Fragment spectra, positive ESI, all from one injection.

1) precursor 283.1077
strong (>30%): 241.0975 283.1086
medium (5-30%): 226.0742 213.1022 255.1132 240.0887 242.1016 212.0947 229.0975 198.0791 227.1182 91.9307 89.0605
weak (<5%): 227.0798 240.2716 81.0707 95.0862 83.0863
Best ion formula, uncertain: C16H15N2O3+. This spectrum alone may not be enough to confirm it. Estimated probability 0.63. tR 301 s.
Peaks:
- 213.1022: C13H13N2O+
- 226.0742: C13H10N2O2+•
- 227.1182: C14H15N2O+
- 229.0975: C13H13N2O2+
- 241.0975: C14H13N2O2+
- 255.1132: C15H15N2O2+
- 283.1086: precursor

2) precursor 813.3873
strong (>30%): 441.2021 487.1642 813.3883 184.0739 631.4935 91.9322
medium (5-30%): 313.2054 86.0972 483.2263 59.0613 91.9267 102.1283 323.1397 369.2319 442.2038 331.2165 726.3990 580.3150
Low-mass fragments fit 102.1283 C6H16N+, 86.0972 C5H12N+, 59.0613 C2H7N2+. No formula scored well. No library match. tR 320 s.

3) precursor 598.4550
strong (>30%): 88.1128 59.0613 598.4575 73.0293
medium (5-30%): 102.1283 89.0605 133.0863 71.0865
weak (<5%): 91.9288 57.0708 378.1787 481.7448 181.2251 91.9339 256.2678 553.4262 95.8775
Low-mass fragments fit 102.1283 C6H16N+, 89.0605 C4H9O2+, 88.1128 C5H14N+, 73.0293 C3H5O2+, 71.0865 C5H11+, 59.0613 C2H7N2+. Commonly read as 89.0605 (polyethylene glycol unit), though other structures fit. No formula scored well. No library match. tR 331 s.

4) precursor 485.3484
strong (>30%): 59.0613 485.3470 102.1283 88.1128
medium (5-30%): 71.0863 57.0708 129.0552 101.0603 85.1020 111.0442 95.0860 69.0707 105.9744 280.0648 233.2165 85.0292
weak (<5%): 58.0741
Low-mass fragments fit 102.1283 C6H16N+, 95.0860 C7H11+, 88.1128 C5H14N+, 85.1020 C6H13+, 85.0292 C4H5O2+, 71.0863 C5H11+, 69.0707 C5H9+, 59.0613 C2H7N2+, 57.0708 C4H9+. Formula candidates: C28H45N4O3+ (score 0.11, explains 88%). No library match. tR 362 s.

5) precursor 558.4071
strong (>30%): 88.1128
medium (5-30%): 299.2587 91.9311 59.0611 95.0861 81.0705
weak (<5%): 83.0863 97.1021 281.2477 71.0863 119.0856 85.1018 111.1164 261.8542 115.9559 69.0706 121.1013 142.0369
Low-mass fragments fit 95.0861 C7H11+, 88.1128 C5H14N+, 81.0705 C6H9+, 59.0611 C2H7N2+. No formula scored well. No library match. tR 372 s.

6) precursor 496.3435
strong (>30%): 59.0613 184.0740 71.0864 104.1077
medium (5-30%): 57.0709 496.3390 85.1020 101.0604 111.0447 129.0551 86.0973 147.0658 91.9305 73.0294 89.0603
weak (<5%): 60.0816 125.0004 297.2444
Ion formula C24H51NO7P+; adduct and structure open. Estimated probability 0.95. tR 382 s.
Peaks:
- 57.0709: C4H9+
- 60.0816: C3H10N+
- 71.0864: C5H11+
- 73.0294: C3H5O2+
- 85.1020: C6H13+
- 86.0973: C5H12N+
- 101.0604: C5H9O2+
- 104.1077: C5H14NO+
- 111.0447: C6H7O2+
- 125.0004: C2H6O4P+
- 129.0551: C6H9O3+
- 147.0658: C6H11O4+
- 297.2444: C18H33O3+
- 496.3390: precursor

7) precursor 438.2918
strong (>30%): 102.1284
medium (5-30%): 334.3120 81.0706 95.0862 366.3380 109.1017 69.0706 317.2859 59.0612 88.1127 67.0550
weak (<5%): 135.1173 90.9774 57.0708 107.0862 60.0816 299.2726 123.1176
Low-mass fragments fit 109.1017 C8H13+, 102.1284 C6H16N+, 95.0862 C7H11+, 88.1127 C5H14N+, 81.0706 C6H9+, 69.0706 C5H9+, 67.0550 C5H7+, 59.0612 C2H7N2+. No formula scored well. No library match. tR 382 s.

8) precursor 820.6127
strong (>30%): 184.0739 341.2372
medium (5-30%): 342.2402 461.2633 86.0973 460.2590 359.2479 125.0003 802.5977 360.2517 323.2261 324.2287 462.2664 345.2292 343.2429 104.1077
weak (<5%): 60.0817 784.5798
Low-mass fragments fit 104.1077 C5H14NO+, 86.0973 C5H12N+. No formula scored well. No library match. tR 400 s.

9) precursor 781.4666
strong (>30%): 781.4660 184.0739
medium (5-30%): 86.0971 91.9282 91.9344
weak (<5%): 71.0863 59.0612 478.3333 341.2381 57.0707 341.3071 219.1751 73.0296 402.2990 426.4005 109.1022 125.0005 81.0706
Low-mass fragments fit 86.0971 C5H12N+, 73.0296 C3H5O2+, 71.0863 C5H11+, 59.0612 C2H7N2+, 57.0707 C4H9+. No formula scored well. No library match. tR 404 s.

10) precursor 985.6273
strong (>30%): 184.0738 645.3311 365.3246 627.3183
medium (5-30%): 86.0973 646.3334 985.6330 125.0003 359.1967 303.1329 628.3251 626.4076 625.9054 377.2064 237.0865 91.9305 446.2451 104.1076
Low-mass fragments fit 104.1076 C5H14NO+, 86.0973 C5H12N+. No formula scored well. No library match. tR 405 s.

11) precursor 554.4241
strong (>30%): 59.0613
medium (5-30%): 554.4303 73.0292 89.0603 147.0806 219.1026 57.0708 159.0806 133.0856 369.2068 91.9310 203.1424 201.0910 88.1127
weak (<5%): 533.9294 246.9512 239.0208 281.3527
Low-mass fragments fit 89.0603 C4H9O2+, 88.1127 C5H14N+, 73.0292 C3H5O2+, 59.0613 C2H7N2+, 57.0708 C4H9+. Commonly read as 89.0603 (polyethylene glycol unit), though other structures fit. No formula scored well. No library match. tR 421 s.

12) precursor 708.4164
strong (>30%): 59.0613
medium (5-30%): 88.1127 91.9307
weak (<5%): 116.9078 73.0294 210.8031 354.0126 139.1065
Low-mass fragments fit 88.1127 C5H14N+, 59.0613 C2H7N2+. No formula scored well. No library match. tR 501 s.

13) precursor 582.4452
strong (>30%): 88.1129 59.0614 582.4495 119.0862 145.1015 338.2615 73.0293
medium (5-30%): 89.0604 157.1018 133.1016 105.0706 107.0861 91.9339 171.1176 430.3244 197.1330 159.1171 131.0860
Low-mass fragments fit 171.1176 C13H15+, 157.1018 C12H13+, 133.1016 C10H13+, 131.0860 C10H11+, 119.0862 C9H11+, 107.0861 C8H11+, 105.0706 C8H9+, 89.0604 C4H9O2+, 88.1129 C5H14N+, 73.0293 C3H5O2+, 59.0614 C2H7N2+. Commonly read as 89.0604 (polyethylene glycol unit), though other structures fit. No formula scored well. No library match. tR 577 s.

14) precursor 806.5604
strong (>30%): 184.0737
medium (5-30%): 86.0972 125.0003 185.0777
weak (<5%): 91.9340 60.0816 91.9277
Probably PC 38:7, C46H78NO8P, as [M+H]+. What was isolated is the M+2 isotope of that ion. Estimated probability 0.85. tR 581 s.

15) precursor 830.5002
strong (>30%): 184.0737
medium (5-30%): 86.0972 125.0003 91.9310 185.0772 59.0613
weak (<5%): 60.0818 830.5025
Low-mass fragments fit 86.0972 C5H12N+, 59.0613 C2H7N2+. No formula scored well. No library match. tR 581 s.

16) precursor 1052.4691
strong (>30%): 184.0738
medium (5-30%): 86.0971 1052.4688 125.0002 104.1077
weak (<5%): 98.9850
Low-mass fragments fit 104.1077 C5H14NO+, 86.0971 C5H12N+. No formula scored well. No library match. tR 611 s.

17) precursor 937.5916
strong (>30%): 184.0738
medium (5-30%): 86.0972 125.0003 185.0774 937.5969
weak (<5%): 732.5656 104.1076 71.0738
Best ion formula, uncertain: C50H86N2O12P+. Estimated probability 0.61. tR 803 s.
Peaks:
- 86.0972: C5H12N+
- 125.0003: C2H6O4P+
- 937.5969: precursor

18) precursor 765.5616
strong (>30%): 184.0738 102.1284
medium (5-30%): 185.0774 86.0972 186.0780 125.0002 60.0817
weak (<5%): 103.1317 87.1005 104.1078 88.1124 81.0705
Low-mass fragments fit 102.1284 C6H16N+, 86.0972 C5H12N+, 60.0817 C3H10N+. No formula scored well. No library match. tR 813 s.

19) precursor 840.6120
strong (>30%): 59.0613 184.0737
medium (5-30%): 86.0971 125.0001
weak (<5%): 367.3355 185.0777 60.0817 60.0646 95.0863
Low-mass fragments fit 86.0971 C5H12N+, 59.0613 C2H7N2+. No formula scored well. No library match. tR 857 s.

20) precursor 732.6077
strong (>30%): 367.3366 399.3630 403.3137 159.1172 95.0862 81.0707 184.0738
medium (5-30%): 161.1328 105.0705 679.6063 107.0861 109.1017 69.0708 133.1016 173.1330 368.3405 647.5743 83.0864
Low-mass fragments fit 133.1016 C10H13+, 109.1017 C8H13+, 107.0861 C8H11+, 105.0705 C8H9+, 95.0862 C7H11+, 83.0864 C6H11+, 81.0707 C6H9+, 69.0708 C5H9+. No formula scored well. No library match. tR 1002 s.

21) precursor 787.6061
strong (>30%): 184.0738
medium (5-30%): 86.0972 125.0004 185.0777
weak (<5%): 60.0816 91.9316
Best ion formula, uncertain: C44H85NO8P+. What was isolated is the M+1 isotope of that ion. Estimated probability 0.85. tR 1012 s.

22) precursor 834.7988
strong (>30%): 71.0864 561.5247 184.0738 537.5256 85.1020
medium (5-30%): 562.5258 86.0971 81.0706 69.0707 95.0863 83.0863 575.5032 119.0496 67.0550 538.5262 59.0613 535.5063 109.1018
Low-mass fragments fit 109.1018 C8H13+, 95.0863 C7H11+, 86.0971 C5H12N+, 85.1020 C6H13+, 83.0863 C6H11+, 81.0706 C6H9+, 71.0864 C5H11+, 69.0707 C5H9+, 67.0550 C5H7+, 59.0613 C2H7N2+. No formula scored well. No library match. tR 1023 s.

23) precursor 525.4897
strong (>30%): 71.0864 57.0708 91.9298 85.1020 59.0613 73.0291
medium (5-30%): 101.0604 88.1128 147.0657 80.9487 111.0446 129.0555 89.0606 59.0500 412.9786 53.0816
Best ion formula, uncertain: C33H65O4+. A better scan would help confirm this. Estimated probability 0.71. tR 1129 s.
Peaks:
- 57.0708: C4H9+
- 59.0500: C3H7O+
- 71.0864: C5H11+
- 73.0291: C3H5O2+
- 85.1020: C6H13+
- 101.0604: C5H9O2+
- 111.0446: C6H7O2+
- 129.0555: C6H9O3+
- 147.0657: C6H11O4+

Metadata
Species: Homo sapiens
MS platform: Q-Exactive
Preparation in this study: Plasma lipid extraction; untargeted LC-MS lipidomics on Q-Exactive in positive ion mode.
Method: positive mode LC-MS, Q-Exactive
Material: plasma
Clinical group: early-stage lung cancer
Project: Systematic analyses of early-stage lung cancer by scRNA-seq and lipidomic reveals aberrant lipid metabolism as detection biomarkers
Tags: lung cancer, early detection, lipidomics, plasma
